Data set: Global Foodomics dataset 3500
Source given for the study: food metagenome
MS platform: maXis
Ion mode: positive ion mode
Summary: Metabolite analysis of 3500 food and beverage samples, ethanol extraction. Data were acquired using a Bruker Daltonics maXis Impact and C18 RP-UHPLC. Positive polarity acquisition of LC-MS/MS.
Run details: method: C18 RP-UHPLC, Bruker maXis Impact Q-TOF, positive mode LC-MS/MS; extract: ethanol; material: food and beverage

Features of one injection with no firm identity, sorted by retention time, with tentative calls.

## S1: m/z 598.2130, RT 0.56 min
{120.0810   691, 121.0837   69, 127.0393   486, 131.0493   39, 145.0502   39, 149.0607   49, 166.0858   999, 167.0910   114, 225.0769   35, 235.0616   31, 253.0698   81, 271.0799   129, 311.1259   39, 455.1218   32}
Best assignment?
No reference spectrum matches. No formula scored well. Low-mass fragments fit 127.0393 C6H7O3+, 120.0810 C8H10N+.

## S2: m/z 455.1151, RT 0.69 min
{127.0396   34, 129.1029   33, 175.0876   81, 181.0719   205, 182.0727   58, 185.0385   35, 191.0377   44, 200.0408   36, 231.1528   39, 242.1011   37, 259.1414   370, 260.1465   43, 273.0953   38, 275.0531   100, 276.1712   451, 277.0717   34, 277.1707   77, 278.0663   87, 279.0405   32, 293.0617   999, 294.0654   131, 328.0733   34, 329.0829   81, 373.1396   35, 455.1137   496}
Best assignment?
Ion formula C18H24NaO12+; adduct and structure open. A better scan would help confirm this.

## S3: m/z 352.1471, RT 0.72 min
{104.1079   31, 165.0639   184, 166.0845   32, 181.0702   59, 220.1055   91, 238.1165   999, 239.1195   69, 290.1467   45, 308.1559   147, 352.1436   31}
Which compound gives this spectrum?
Ion C14H23N3NaO6+, likely [M+Na]+ of C14H23N3O6; structure open.
Assigned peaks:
  m/z 238.1165 C9H17N3NaO3+
  m/z 220.1055 C9H15N3NaO2+
  m/z 165.0639 C6H10N2NaO2+

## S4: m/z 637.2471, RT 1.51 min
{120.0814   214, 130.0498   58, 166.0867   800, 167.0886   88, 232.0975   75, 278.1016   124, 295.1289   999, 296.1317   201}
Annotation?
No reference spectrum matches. No formula scored well. Low-mass fragments fit 130.0498 C5H8NO3+, 120.0814 C8H10N+.

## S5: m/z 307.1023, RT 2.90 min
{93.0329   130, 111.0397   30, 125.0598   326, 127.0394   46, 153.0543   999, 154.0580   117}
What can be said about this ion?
Best ion formula, uncertain: C12H19O9+. A better scan would help confirm this.
Assigned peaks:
  m/z 153.0543 C8H9O3+
  m/z 127.0394 C6H7O3+
  m/z 125.0598 C7H9O2+
  m/z 93.0329 C6H5O+
Structure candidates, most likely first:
  CC(O)(CC(=O)O)CC(=O)OCC1OC(O)C(O)C(O)C1O as [M+H-H2O]+ (28%)
  OCC1=CC(O)C(O)C(OC2C(CO)OC(O)C(O)C2O)O1 as [M+H-H2O]+ (3%)
  CC(=O)OCC1OC(OC2COC(=O)C2)C(O)C(O)C1O as [M+H]+ (in silico) (3%)
  none of these (66%)

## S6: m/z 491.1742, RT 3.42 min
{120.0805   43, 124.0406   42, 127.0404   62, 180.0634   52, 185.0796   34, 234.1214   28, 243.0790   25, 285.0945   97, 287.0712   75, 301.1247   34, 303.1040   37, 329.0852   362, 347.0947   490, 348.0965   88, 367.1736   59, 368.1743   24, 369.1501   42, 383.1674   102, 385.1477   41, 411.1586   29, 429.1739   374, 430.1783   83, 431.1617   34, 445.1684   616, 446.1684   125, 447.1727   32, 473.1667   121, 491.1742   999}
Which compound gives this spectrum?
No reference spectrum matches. No formula scored well. Neutral losses: CH2O2 to 445.1684. Low-mass fragments fit 120.0805 C8H10N+.

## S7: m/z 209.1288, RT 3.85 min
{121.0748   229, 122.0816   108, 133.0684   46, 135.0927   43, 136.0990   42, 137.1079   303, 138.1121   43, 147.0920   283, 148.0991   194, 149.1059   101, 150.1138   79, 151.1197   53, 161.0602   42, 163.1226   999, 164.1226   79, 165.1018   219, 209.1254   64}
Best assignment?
Best ion formula, uncertain: C11H17N2O2+. The call may need more than this one scan.
Assigned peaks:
  m/z 165.1018 C9H13N2O+ (loss of C2H4O)
  m/z 163.1226 C10H15N2+ (loss of CH2O2)
  m/z 148.0991 C9H12N2+•
  m/z 147.0920 C9H11N2+ (loss of C2H6O2)
  m/z 137.1079 C8H13N2+ (loss of C3H4O2)
  m/z 135.0927 C8H11N2+ (loss of C3H6O2)

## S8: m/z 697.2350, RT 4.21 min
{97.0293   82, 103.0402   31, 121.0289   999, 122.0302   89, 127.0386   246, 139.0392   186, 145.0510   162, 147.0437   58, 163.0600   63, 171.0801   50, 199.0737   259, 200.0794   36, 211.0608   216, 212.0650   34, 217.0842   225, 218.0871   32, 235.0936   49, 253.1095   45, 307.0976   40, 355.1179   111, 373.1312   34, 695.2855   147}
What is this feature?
Ion C32H41O17+, likely [M+H]+ of C32H40O17; structure open.
Assigned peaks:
  m/z 355.1179 C20H19O6+
  m/z 307.0976 C19H15O4+
  m/z 211.0608 C10H11O5+
  m/z 171.0801 C12H11O+
  m/z 163.0600 C6H11O5+
  m/z 147.0437 C9H7O2+
  m/z 139.0392 C7H7O3+
  m/z 127.0386 C6H7O3+
  m/z 121.0289 C7H5O2+
  m/z 97.0293 C5H5O2+
